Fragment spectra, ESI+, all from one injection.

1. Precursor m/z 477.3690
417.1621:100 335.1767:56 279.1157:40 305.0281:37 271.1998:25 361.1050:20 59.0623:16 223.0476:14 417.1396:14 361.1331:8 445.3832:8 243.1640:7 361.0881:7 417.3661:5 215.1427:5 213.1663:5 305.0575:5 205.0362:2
Best ion formula, uncertain: C28H49N2O4+. This ion alone may not settle the call. Much of the strong signal is not assigned to this ion. It comes off at 308 s.

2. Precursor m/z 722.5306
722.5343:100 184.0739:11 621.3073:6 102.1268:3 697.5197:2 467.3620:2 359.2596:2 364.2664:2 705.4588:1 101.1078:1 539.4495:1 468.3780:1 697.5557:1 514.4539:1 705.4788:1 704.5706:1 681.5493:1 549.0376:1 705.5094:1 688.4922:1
Best ion formula, uncertain: C38H77NO9P+. A better scan would help confirm this. Confidence 0.56. It comes off at 310 s.
Annotated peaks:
102.1268 C6H16N+
184.0739 C5H15NO4P+
467.3620 C27H49NO5+•
688.4922 C37H71NO8P+ (loss of CH6O)
705.5094 C38H74O9P+ (loss of NH3)
722.5343 C38H77NO9P+ precursor

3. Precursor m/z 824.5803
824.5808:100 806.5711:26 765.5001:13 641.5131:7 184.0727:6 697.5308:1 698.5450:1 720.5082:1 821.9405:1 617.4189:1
Tentatively the lipid PC 38:5;O (C46H82NO9P, [M+H]+). Confidence 0.59. It comes off at 312 s.
Annotated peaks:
184.0727 C5H15NO4P+
806.5711 C46H81NO8P+ (loss of H2O)
824.5808 C46H83NO9P+ precursor

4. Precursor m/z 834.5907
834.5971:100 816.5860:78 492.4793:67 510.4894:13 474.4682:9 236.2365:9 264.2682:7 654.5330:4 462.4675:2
Tentatively the lipid Hex2Cer 32:1;O2 (C44H83NO13, [M+H]+). Confidence 0.57. It comes off at 314 s.
Annotated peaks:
236.2365 C16H30N+
264.2682 C18H34N+
474.4682 C32H60NO+
492.4793 C32H62NO2+
510.4894 C32H64NO3+
654.5330 C38H72NO7+
816.5860 C44H82NO12+ (loss of H2O)
834.5971 C44H84NO13+ precursor

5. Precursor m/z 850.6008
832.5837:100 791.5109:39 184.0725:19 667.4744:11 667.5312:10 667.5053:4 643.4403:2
Likely the lipid PC 40:6;O (C48H84NO9P, [M+H]+). Confidence 0.83. It comes off at 324 s.
Annotated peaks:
184.0725 C5H15NO4P+
832.5837 C48H83NO8P+ (loss of H2O)

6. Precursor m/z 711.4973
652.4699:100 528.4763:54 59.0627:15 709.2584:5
Best ion formula, uncertain: C42H67N2O7+. This ion alone may not settle the call. Confidence 0.82. It comes off at 329 s.
Annotated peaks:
528.4763 C35H62NO2+
652.4699 C41H64O6+•

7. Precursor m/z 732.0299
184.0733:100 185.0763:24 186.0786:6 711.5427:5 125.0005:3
No formula scored well. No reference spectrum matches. It comes off at 336 s.

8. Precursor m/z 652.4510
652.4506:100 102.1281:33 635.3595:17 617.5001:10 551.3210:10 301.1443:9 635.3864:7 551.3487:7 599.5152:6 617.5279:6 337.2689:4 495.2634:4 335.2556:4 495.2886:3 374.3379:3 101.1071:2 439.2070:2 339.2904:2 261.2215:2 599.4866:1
Low-mass fragments fit 102.1281 C6H16N+, 101.1071 C5H13N2+. No formula scored well. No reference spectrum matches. It comes off at 343 s.

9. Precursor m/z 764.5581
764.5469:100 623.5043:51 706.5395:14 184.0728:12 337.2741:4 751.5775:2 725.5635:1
Best ion formula, uncertain: C44H79NO7P+. A better scan would help confirm this. Confidence 0.64. It comes off at 360 s.
Annotated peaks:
184.0728 C5H15NO4P+
337.2741 C21H37O3+
623.5043 C41H67O4+

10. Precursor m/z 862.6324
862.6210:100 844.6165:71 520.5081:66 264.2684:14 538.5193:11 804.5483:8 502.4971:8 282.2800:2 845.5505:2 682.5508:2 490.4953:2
Tentatively the lipid Hex2Cer 34:1;O2 (C46H87NO13, [M+H]+). Confidence 0.67. It comes off at 362 s.
Annotated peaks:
264.2684 C18H34N+
502.4971 C34H64NO+
520.5081 C34H66NO2+
538.5193 C34H68NO3+
804.5483 C42H78NO13+ (loss of C4H10)
844.6165 C46H86NO12+ (loss of H2O)
862.6210 C46H88NO13+ precursor

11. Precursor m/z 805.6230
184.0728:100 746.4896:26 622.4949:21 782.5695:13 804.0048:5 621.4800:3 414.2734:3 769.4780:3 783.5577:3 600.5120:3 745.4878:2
Ion C47H86N2O6P+, likely [M+H]+ of C47H85N2O6P; structure open. Class: Sphingolipids. A better scan would help confirm this. Confidence 0.84. It comes off at 366 s.
Annotated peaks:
184.0728 C5H15NO4P+
622.4949 C37H69NO4P+

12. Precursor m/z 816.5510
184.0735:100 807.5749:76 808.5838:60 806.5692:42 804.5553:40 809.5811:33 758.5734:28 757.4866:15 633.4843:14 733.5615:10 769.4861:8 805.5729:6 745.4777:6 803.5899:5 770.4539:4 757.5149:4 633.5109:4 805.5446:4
Best ion formula, uncertain: C45H80NNaO8P+. A better scan would help confirm this. It comes off at 366 s.

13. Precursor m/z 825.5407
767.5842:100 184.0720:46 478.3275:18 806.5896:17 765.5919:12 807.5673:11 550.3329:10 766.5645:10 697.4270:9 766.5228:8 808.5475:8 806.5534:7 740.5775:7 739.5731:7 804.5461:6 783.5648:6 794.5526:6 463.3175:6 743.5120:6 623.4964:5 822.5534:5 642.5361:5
Best ion formula, uncertain: C44H78N2O10P+. It comes off at 371 s.

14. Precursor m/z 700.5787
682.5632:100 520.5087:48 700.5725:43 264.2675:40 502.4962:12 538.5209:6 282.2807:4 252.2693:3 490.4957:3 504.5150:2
Tentatively the lipid HexCer 34:1;O2 (C40H77NO8, [M+H]+). Confidence 0.54. It comes off at 375 s.
Annotated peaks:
264.2675 C18H34N+
502.4962 C34H64NO+
520.5087 C34H66NO2+
538.5209 C34H68NO3+
682.5632 C40H76NO7+ (loss of H2O)
700.5725 C40H78NO8+ precursor

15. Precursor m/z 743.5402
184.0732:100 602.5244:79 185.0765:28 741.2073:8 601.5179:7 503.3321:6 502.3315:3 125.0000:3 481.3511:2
Best ion formula, uncertain: C41H77NO8P+. Class: Glycerophospholipids. The selected precursor is its M+1 isotope peak. Confidence 0.76. It comes off at 396 s.

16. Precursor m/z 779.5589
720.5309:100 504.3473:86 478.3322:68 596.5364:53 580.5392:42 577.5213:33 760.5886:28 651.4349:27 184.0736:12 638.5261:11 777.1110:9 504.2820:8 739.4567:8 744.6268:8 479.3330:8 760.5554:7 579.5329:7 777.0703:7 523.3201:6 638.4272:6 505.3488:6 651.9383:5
Best ion formula, uncertain: C43H81NaO8P+. This ion alone may not settle the call. It comes off at 402 s.

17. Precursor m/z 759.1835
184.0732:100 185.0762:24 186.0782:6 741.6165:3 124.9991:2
Formula candidates: C22H40N4O23P+ (82% of fragment height). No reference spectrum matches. It comes off at 403 s.

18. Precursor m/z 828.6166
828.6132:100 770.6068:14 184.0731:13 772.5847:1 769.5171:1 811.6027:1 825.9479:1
Tentatively the lipid PC 38:3;O (C46H86NO9P, [M+H]+). Confidence 0.65. It comes off at 408 s.
Annotated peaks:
184.0731 C5H15NO4P+
770.6068 C44H85NO7P+ (loss of C2H2O2)
772.5847 C43H83NO8P+ (loss of C3H4O)
828.6132 C46H87NO9P+ precursor

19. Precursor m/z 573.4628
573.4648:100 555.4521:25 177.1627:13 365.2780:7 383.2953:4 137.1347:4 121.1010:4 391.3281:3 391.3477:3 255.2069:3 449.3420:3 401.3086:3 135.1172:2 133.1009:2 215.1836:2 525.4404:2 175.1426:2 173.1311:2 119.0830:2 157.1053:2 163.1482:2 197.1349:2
Precursor loses H2O to 555.4521. Low-mass fragments fit 163.1482 C12H19+, 135.1172 C10H15+, 133.1009 C10H13+, 121.1010 C9H13+. No formula scored well. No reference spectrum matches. It comes off at 418 s.

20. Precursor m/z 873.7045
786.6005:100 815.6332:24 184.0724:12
Ion C49H98N2O8P+, likely [M+NH4]+ of C49H94NO8P; structure open. Confidence 0.86. It comes off at 420 s.
Annotated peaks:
184.0724 C5H15NO4P+
786.6005 C44H85NO8P+ (loss of C5H13N)

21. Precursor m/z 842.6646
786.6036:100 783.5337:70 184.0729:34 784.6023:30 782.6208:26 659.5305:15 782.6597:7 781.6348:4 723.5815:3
Ion C48H93NO8P+, likely [M+H]+ of C48H92NO8P; structure open. Class: Glycerophospholipids. Confidence 0.78. It comes off at 429 s.
Annotated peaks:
184.0729 C5H15NO4P+
782.6208 C46H87O7P+•
786.6036 C44H85NO8P+ (loss of C4H8)

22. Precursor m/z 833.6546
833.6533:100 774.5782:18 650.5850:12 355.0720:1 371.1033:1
Likely the lipid SM 42:3;O2 (C47H91N2O6P, [M+Na]+). Confidence 0.82. It comes off at 444 s.
Annotated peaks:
774.5782 C44H82NNaO6P+ (loss of C3H9N)
833.6533 C47H91N2NaO6P+ precursor

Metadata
This injection: run type: pooled QC
Data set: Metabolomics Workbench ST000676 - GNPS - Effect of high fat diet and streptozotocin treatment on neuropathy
